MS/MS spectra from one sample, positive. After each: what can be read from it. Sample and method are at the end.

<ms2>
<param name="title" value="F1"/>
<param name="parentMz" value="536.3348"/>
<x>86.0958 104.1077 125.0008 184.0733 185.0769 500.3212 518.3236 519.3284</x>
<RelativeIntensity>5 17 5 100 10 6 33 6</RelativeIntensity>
<assignment>"C5H12N+" "C5H14NO+" "" "C5H15NO4P+" "" "" "C26H49NO7P+ (H2O lost)" ""</assignment>
</ms2>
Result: C26H51NO8P+; most likely C26H50NO8P as [M+H]+. No structure assigned. Class: Glycerophospholipids. Confidence 0.80. Retention time: 5.8 min.

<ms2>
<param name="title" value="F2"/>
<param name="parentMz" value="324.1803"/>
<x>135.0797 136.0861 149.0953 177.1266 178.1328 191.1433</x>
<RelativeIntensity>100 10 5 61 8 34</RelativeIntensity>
<assignment>"C9H11O+ (C8H15NO4 lost)" "" "C10H13O+ (C7H13NO4 lost)" "C12H17O+ (C5H9NO4 lost)" "" "C13H19O+ (C4H7NO4 lost)"</assignment>
</ms2>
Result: Tentative composition C17H26NO5+. Confidence 0.89. Retention time: 4.8 min.

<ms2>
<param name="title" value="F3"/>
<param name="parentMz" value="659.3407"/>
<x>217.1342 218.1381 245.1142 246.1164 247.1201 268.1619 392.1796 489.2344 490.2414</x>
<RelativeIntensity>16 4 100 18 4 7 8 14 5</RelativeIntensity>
<assignment>"C13H17N2O+" "" "" "" "" "C8H22N5O5+" "" "C24H33N4O7+ (C8H14N2O2 lost)" "C26H36NO8+ (C6H11N5O lost)"</assignment>
</ms2>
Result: [M+H]+ of C32H46N6O9; probably CC(NC(=O)C(N)C(C)C)C(=O)N1CCCC1C(=O)NC(Cc1ccccc1)C(=O)N1CCCC1C(=O)NC(CCC(=O)O)C(=O)O or a near isomer. Class: Carboxylic acids and derivatives. Confidence 0.79. Retention time: 3.7 min.
Candidates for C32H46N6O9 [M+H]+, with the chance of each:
- CC(NC(=O)C(N)C(C)C)C(=O)N1CCCC1C(=O)NC(Cc1ccccc1)C(=O)N1CCCC1C(=O)NC(CCC(=O)O)C(=O)O 79%
- something else 21%

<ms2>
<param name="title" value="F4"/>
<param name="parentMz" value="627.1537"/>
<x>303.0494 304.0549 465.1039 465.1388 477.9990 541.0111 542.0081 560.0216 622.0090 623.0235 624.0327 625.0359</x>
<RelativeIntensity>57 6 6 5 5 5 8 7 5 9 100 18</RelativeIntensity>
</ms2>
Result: Tentative composition C27H31O17+. This scan alone may not settle the call. Some main peaks are unassigned, so the spectrum may be mixed. Retention time: 3.6 min.

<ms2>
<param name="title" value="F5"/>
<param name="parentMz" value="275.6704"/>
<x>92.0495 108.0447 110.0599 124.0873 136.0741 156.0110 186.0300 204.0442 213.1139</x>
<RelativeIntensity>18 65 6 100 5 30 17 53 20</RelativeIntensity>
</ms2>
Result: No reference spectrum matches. No confident formula. Retention time: 3.2 min.

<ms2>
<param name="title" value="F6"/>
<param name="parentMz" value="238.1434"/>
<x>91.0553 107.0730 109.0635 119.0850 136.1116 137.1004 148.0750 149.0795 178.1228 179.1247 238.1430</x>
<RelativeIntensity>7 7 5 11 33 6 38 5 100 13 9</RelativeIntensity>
<assignment>"" "" "" "C9H11+ (C4H9NO3 lost)" "C9H14N+ (C4H6O3 lost)" "" "C9H10NO+ (C4H10O2 lost)" "" "C11H16NO+ (C2H4O2 lost)" "" "C13H20NO3+ precursor"</assignment>
</ms2>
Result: C13H20NO3+; most likely C13H19NO3 as [M+H]+. No structure assigned. Confidence 0.84. Retention time: 5.4 min.

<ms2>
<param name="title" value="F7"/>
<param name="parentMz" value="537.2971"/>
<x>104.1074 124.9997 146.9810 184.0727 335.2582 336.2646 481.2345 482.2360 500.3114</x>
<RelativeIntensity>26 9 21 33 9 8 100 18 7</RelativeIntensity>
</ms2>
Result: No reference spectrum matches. No confident formula. Losses from the precursor: C4H8 to 481.2345. Fragments with one fitting formula: 104.1074 C5H14NO+. Commonly read as 104.1074 (choline), though other structures fit. Retention time: 6.6 min.

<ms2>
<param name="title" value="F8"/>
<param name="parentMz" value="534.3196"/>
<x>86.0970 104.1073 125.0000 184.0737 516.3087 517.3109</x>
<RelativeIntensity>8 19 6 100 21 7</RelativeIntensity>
<assignment>"C5H12N+" "C5H14NO+" "C2H6O4P+" "C5H15NO4P+" "C26H47NO7P+ (H2O lost)" ""</assignment>
</ms2>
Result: Probably PC 18:2, C26H48NO8P, as [M+H]+. Confidence 0.87. Retention time: 5.5 min.

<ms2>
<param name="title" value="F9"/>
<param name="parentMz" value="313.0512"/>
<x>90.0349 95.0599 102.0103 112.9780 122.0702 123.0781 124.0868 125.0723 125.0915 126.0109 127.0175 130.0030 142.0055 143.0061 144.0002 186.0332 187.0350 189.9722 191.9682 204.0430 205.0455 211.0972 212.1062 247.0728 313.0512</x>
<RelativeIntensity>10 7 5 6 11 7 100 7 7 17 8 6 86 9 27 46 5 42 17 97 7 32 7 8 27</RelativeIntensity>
<assignment>"" "C5H7N2+" "C4H5ClN+" "C5H2ClO+" "" "" "C6H10N3+ (C6H4ClNO2S lost)" "" "" "C6H5ClN+ (C6H9N3O2S lost)" "" "" "C6H5ClNO+ (C6H9N3OS lost)" "" "" "C6H8N3O2S+ (C6H6ClN lost)" "" "C6H5ClNO2S+ (C6H9N3 lost)" "" "" "" "C12H11N4+ (H3ClO2S lost)" "" "" "C12H14ClN4O2S+ precursor"</assignment>
</ms2>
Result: Tentatively Cc1cc(C)nc(NS(=O)(=O)c2ccc(N)c(Cl)c2)n1 (C12H13ClN4O2S, [M+H]+). Class: Benzene and substituted derivatives. Confidence 0.65. Retention time: 4.2 min.
Candidates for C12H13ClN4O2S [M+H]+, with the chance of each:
- Cc1cc(C)nc(NS(=O)(=O)c2ccc(N)c(Cl)c2)n1 65%
- Cc1cc(C)nc(NS(=O)(=O)c2ccc(N)cc2Cl)n1 5%
- something else 30%

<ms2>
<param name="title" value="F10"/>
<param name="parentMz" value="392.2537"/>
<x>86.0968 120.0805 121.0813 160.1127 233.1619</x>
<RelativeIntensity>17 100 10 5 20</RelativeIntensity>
<assignment>"C5H12N+" "C8H10N+" "" "C11H14N+" ""</assignment>
</ms2>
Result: Tentatively Phe-Leu-Ile, CCC(C)C(NC(=O)C(CC(C)C)NC(=O)C(N)Cc1ccccc1)C(=O)O or a related isomer (C21H33N3O4, [M+H]+). Class: Polypeptides. Confidence 0.53. Retention time: 4.3 min.

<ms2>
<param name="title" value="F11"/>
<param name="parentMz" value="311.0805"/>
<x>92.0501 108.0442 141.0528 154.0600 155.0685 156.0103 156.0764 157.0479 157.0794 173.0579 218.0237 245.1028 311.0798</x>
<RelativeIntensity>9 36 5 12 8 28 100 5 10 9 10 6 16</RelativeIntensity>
<assignment>"C6H6N+ from *c1ccc(N)cc1" "C6H6NO+" "" "C6H8N3O2+ from *Nc1cc(OC)nc(OC)n1" "" "C4H4N4OS+•" "C6H10N3O2+ from *Nc1cc(OC)nc(OC)n1" "" "" "" "C6H8N3O4S+ from *S(=O)(=O)Nc1cc(OC)nc(OC)n1" "C12H13N4O2+ (H2O2S lost)" "C12H15N4O4S+ precursor"</assignment>
</ms2>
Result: Likely Sulfadimethoxine, COc1cc(NS(=O)(=O)c2ccc(N)cc2)nc(OC)n1 (C12H14N4O4S, [M+H]+). Confidence 0.78. Retention time: 4.4 min.
Candidates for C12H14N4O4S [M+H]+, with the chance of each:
- Sulfadimethoxine, COc1cc(NS(=O)(=O)c2ccc(N)cc2)nc(OC)n1 78%
- sulphamoprine, COc1cc(OC)nc(NS(=O)(=O)c2ccc(N)cc2)n1 9%
- Sulfadoxine, COc1ncnc(NS(=O)(=O)c2ccc(N)cc2)c1OC 5%
- something else 8%

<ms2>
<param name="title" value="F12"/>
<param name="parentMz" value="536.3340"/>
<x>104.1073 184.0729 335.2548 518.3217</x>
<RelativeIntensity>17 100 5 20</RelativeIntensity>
<assignment>"C5H14NO+" "C5H15NO4P+" "" "C26H49NO7P+ (H2O lost)"</assignment>
</ms2>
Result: A weak lead: LPC 18:2;O, C26H50NO8P, [M+H]+. Confidence 0.93. Retention time: 5.8 min.

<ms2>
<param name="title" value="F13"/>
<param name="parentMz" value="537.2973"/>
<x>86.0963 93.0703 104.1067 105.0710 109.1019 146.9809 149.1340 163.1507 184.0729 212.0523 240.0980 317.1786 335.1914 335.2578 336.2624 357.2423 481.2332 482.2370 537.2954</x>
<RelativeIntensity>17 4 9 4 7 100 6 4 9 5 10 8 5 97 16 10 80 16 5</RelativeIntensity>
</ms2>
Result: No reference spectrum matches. No confident formula. Losses from the precursor: C4H8 to 481.2332. Fragments with one fitting formula: 109.1019 C8H13+, 104.1067 C5H14NO+, 86.0963 C5H12N+. Retention time: 6.4 min.

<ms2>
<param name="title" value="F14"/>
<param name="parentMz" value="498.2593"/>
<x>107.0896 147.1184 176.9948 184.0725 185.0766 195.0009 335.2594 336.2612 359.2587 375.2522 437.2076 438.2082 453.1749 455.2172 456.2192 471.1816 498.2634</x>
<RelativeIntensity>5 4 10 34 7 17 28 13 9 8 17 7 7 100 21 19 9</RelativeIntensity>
<assignment>"" "" "" "" "" "" "C21H35O3+ (C2H7NNaO4P lost)" "" "" "C21H36NaO4+ (C2H6NO3P lost)" "C21H35NaO6P+ (C2H7NO lost)" "" "" "C21H37NaO7P+ (C2H5N lost)" "" "" "C23H42NNaO7P+ precursor"</assignment>
</ms2>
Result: A weak lead: LPE 18:3, C23H42NO7P, [M+Na]+. Confidence 0.63. Retention time: 6.5 min.

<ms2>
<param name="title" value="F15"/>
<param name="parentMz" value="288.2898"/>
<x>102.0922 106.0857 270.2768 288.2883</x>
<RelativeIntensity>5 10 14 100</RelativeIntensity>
<assignment>"C5H12NO+ (C12H26O lost)" "C4H12NO2+ (C13H26 lost)" "" "C17H38NO2+ precursor"</assignment>
</ms2>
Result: The ion is C17H38NO2+. Confidence 1.00. Retention time: 6.1 min.
Candidates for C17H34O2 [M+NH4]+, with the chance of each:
- Methyl hexadecanoate, CCCCCCCCCCCCCCCC(=O)OC 30%
- FA 17:0, CCCCCCCCCCCCCCCCC(=O)O 19%
- something else 51%

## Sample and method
Source given for the study: food metagenome
Mass spectrometer: maXis
Extract: ethanol-water (19:1)
Material: silkworm
Method: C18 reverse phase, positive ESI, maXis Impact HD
Study: GFOP - Food - Italy - Italy plate2
Accession: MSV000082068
